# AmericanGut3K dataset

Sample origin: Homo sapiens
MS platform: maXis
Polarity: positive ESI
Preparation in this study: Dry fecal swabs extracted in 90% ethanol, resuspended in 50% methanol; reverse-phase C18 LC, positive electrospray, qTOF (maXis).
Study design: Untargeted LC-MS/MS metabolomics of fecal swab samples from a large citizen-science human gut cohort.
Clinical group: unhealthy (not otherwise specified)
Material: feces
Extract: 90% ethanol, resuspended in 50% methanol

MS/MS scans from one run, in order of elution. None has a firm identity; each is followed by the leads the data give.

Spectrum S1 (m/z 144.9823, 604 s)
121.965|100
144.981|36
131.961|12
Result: Reads as inorganic or metal-containing ion.

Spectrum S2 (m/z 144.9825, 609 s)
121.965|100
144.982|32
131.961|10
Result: Reads as inorganic or metal-containing ion.

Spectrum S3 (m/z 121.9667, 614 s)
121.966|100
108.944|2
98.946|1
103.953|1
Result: Reads as inorganic or metal-containing ion.
